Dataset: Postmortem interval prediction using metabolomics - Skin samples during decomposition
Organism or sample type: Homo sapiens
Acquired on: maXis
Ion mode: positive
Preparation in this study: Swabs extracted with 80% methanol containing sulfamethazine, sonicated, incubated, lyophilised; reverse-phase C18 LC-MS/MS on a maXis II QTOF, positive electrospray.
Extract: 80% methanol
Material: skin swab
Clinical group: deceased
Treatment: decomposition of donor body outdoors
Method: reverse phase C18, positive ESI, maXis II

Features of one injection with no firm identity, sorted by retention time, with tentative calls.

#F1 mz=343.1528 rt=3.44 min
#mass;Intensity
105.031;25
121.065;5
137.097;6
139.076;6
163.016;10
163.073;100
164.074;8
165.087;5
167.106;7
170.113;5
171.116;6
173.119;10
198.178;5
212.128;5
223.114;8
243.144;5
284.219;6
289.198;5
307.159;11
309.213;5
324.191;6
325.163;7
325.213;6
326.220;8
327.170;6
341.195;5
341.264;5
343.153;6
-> The ion is C20H23O5+. Some main peaks are unassigned, so the spectrum may be mixed.

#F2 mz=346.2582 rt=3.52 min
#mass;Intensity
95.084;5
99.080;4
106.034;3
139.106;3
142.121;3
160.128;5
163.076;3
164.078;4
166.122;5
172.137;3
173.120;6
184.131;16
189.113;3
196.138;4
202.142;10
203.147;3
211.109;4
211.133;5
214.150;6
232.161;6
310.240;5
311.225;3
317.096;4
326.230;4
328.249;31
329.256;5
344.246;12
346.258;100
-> Best ion formula, uncertain: C18H36NO5+. A better scan would help confirm this. Confidence 0.78.
Annotated peaks: 95.084 C7H11+ | 99.080 C6H11O+ | 163.076 C10H11O2+ | 166.122 C10H16NO+ | 189.113 C9H17O4+ | 202.142 C10H20NO3+ | 310.240 C18H32NO3+ (2 H2O lost) | 311.225 C18H31O4+ (H2O + NH3 lost) | 328.249 C18H34NO4+ (H2O lost) | 346.258 C18H36NO5+ (precursor)
Structure candidates for C18H35NO5 [M+H]+, most likely first: 15% Broussonetine C, O=C(CCCO)CCCCCCCCCC1NC(CO)C(O)C1O | 6% Broussonetine D, O=C(CCCCO)CCCCCCCCC1NC(CO)C(O)C1O | 79% something else

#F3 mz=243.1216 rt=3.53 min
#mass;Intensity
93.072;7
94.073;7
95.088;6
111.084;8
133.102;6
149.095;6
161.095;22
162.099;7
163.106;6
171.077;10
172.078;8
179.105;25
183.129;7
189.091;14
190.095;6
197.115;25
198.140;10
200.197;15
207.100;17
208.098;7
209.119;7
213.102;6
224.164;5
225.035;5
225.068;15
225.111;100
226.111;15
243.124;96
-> Best ion formula, uncertain: C12H19O5+. Confidence 0.78.
Annotated peaks: 133.102 C10H13+ | 149.095 C10H13O+ (C2H6O4 lost) | 161.095 C11H13O+ (CH6O4 lost) | 179.105 C11H15O2+ (CH2O2 + H2O lost) | 189.091 C12H13O2+ (3 H2O lost) | 207.100 C12H15O3+ (2 H2O lost) | 225.111 C12H17O4+ (H2O lost) | 243.124 C12H19O5+ (precursor)
Structure candidates for C12H18O5 [M+H]+, most likely first: 9% C=C(C(=O)O)C(C=C(CCCO)C(=O)O)CC | 5% O=C(O)CCC1(CCC(=O)O)CCCCC1=O | 86% something else

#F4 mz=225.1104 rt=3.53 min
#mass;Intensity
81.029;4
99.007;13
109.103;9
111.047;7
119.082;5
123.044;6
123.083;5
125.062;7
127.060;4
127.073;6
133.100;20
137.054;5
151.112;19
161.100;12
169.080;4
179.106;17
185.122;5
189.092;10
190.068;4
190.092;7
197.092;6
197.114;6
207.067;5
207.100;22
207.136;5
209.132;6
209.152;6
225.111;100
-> Best ion formula, uncertain: C10H18NaO4+. Another ion of the same compound would help confirm this.

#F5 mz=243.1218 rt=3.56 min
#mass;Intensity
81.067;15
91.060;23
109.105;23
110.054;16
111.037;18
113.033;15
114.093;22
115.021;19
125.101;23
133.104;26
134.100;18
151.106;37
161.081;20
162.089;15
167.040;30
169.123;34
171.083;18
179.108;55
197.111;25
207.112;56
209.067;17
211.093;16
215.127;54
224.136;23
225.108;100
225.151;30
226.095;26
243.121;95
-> The ion is C12H19O5+. A better scan would help confirm this.

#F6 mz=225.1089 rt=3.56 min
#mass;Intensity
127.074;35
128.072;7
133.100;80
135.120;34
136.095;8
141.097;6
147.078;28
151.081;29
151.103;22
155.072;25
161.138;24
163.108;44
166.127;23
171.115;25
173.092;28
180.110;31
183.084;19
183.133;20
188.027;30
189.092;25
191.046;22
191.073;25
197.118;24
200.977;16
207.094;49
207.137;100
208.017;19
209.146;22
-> The ion is C12H17O4+. A better scan would help confirm this. Some main peaks are unassigned, so the spectrum may be mixed.

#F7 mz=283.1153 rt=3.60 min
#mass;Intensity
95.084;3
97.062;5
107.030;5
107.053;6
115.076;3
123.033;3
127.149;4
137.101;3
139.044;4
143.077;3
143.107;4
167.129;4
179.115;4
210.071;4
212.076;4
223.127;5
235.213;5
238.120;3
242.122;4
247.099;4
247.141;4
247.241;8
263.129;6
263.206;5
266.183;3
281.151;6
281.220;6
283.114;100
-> Best ion formula, uncertain: C12H20NaO6+. Another ion of the same compound would help confirm this.

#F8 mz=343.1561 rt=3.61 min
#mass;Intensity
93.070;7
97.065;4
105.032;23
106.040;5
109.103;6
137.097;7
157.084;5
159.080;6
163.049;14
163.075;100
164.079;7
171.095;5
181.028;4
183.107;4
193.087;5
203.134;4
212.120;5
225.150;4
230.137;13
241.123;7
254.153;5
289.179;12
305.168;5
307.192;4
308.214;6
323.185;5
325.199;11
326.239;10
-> [M+H]+ of C20H22O5; a weak lead is Di(propylene glycol) dibenzoate, CC(COCC(C)OC(=O)c1ccccc1)OC(=O)c1ccccc1 or something close to it. Confidence 0.57.
Annotated peaks: 93.070 C7H9+ | 97.065 C6H9O+ | 105.032 C7H5O+ | 137.097 C9H13O+ | 159.080 C11H11O+ | 163.075 C10H11O2+ | 193.087 C11H13O3+ | 241.123 C16H17O2+
Structure candidates for C20H22O5 [M+H]+, most likely first: 43% Di(propylene glycol) dibenzoate, CC(COCC(C)OC(=O)c1ccccc1)OC(=O)c1ccccc1 | 5% 2-(2-benzoyloxypropoxy)propyl benzoate, CC(COC(=O)c1ccccc1)OCC(C)OC(=O)c1ccccc1 | 4% 3-(3-benzoyloxypropoxy)propyl benzoate, O=C(OCCCOCCCOC(=O)c1ccccc1)c1ccccc1 | 48% something else

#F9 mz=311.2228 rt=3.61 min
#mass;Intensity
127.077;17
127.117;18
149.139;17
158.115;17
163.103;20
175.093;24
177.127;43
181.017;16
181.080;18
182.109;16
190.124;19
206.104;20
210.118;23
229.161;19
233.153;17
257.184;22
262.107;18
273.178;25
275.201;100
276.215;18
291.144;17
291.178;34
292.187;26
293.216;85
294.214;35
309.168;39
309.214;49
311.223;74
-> The ion is C18H31O4+. A better scan would help confirm this. Some main peaks are unassigned, so the spectrum may be mixed.

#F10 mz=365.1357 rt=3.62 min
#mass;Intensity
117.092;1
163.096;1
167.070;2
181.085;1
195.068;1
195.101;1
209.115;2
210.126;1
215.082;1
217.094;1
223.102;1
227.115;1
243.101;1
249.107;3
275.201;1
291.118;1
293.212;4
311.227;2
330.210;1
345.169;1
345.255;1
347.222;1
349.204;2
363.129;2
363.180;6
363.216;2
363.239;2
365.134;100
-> The ion is C20H22NaO5+. Another ion of the same compound would help confirm this.

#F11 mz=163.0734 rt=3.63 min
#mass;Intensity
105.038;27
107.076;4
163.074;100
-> Best ion formula, uncertain: C10H11O2+. A better scan would help confirm this.

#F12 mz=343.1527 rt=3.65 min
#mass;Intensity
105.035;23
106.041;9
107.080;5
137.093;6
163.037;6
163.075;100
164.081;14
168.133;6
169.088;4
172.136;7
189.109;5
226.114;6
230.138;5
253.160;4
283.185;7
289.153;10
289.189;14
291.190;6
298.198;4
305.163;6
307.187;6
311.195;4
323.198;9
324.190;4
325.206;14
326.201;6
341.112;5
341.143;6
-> Tentatively Di(propylene glycol) dibenzoate, CC(COCC(C)OC(=O)c1ccccc1)OC(=O)c1ccccc1 (C20H22O5, [M+H]+). Confidence 0.54.
Annotated peaks: 105.035 C7H5O+ | 163.075 C10H11O2+ | 253.160 C18H21O+ (C2H2O4 lost)
Structure candidates for C20H22O5 [M+H]+, most likely first: 54% Di(propylene glycol) dibenzoate, CC(COCC(C)OC(=O)c1ccccc1)OC(=O)c1ccccc1 | 7% 2-(2-benzoyloxypropoxy)propyl benzoate, CC(COC(=O)c1ccccc1)OCC(C)OC(=O)c1ccccc1 | 5% 3-(3-benzoyloxypropoxy)propyl benzoate, O=C(OCCCOCCCOC(=O)c1ccccc1)c1ccccc1 | 34% something else

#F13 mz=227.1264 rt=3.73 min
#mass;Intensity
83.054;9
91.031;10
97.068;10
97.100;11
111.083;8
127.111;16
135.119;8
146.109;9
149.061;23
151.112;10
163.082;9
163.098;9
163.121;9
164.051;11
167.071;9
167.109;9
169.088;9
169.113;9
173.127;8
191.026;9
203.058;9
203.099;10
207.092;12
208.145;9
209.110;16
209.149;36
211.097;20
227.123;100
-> Low-mass fragments fit 97.100 C7H13+. Formula: undetermined. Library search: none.

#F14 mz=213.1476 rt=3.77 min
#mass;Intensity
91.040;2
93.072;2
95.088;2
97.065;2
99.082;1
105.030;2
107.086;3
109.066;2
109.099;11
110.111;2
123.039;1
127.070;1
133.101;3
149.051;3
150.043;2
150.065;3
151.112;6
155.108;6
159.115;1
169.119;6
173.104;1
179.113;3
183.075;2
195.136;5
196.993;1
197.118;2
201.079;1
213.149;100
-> Best ion formula, uncertain: C12H21O3+.

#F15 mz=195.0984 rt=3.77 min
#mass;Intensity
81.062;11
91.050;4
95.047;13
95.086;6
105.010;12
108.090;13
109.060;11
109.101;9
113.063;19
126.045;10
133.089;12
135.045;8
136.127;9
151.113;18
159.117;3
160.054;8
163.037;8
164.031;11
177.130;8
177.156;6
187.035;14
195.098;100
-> The ion is C9H16NaO3+. Another ion of the same compound would help confirm this.

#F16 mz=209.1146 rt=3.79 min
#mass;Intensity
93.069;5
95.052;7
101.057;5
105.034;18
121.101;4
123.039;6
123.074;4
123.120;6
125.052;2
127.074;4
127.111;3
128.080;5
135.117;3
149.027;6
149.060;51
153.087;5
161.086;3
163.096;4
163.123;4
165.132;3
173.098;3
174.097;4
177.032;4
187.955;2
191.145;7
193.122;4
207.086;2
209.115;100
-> The ion is C12H17O3+. A better scan would help confirm this. Confidence 0.91.
Annotated peaks: 93.069 C7H9+ | 105.034 C7H5O+ | 121.101 C9H13+ (C3H4O3 lost) | 127.074 C7H11O2+ (C5H6O lost) | 127.111 C8H15O+ (C4H2O2 lost) | 135.117 C10H15+ (C2H2O3 lost) | 149.060 C9H9O2+ (C3H8O lost) | 173.098 C12H13O+ (2 H2O lost) | 209.115 C12H17O3+ (precursor)

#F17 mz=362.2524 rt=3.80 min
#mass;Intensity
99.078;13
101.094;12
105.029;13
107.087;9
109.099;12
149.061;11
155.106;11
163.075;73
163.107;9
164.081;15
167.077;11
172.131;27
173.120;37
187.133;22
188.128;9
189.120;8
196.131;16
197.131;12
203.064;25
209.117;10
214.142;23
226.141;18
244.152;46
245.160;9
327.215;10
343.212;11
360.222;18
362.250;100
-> Best ion formula, uncertain: C18H36NO6+. This spectrum alone may not be enough to confirm it. Confidence 0.70.
Annotated peaks: 107.087 C8H11+ | 149.061 C9H9O2+ | 155.106 C9H15O2+ | 163.075 C10H11O2+ | 187.133 C10H19O3+ | 188.128 C9H18NO3+ | 197.131 C15H17+ | 214.142 C11H20NO3+ | 244.152 C12H22NO4+ | 327.215 C18H31O5+ (H2O + NH3 lost)

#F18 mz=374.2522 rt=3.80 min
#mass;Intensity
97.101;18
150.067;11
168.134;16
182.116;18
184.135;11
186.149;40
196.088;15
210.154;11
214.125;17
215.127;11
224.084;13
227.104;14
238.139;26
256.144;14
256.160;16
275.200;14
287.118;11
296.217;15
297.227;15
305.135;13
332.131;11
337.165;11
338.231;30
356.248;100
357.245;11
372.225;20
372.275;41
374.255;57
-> Mass differences fit 2 H2O to 338.231. Low-mass fragments fit 97.101 C7H13+. Formula: undetermined. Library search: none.

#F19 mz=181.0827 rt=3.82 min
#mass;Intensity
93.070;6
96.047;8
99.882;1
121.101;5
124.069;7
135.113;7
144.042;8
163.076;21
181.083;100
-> Best ion formula, uncertain: C6H9N6O+. A better scan would help confirm this.
